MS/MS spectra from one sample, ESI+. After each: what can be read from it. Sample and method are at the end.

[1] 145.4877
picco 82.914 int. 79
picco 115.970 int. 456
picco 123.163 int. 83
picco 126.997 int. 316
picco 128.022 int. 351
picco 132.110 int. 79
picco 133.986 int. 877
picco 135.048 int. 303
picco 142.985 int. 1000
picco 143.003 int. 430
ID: Likely inorganic or metal-containing ion. This scan alone may not settle the call. Estimated probability 0.68. RT 1.8 min.

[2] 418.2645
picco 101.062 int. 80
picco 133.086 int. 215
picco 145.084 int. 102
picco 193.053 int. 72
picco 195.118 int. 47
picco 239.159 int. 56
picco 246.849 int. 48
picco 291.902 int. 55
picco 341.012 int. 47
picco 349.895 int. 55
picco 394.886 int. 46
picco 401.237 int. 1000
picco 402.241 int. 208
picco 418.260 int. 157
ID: Likely formula C17H36O10 ([M+NH4]+, ion C17H40NO10+). This scan alone may not settle the call. Estimated probability 0.78. RT 2.3 min.
Peak assignments: 401.237 C17H37O10+ | 195.118 C15H15+ | 133.086 C6H13O3+

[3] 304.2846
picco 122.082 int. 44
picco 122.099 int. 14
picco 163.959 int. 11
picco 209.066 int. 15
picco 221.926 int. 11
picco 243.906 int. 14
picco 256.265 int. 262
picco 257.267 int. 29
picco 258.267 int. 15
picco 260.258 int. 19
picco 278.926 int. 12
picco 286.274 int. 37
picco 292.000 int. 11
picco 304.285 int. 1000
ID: Best ion formula, uncertain: C17H38NO3+. This scan alone may not settle the call. Estimated probability 0.82. RT 5.0 min.
Peak assignments: 304.285 precursor | 286.274 C17H36NO2+ | 260.258 C15H34NO2+ | 256.265 C16H34NO+ | 122.082 C4H12NO3+

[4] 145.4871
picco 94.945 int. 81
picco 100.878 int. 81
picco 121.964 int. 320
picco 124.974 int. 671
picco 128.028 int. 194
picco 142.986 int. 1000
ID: Likely inorganic or metal-containing ion. Estimated probability 0.80. RT 5.7 min.

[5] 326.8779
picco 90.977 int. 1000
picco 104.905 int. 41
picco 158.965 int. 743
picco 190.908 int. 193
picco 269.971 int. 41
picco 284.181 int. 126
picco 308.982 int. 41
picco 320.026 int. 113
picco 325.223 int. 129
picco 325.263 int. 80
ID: Reads as salt cluster ion (C2H6O6Cl2Na4K+). Estimated probability 0.97. RT 9.4 min.

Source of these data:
MS platform: maXis
Preparation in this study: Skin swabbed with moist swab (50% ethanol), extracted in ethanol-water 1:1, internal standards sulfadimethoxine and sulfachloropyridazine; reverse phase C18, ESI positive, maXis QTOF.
Method: C18 reverse phase, ESI positive, maXis
Extract: ethanol-water 1:1
Run type: standard
Data set: Shiseido skin samples
Accession: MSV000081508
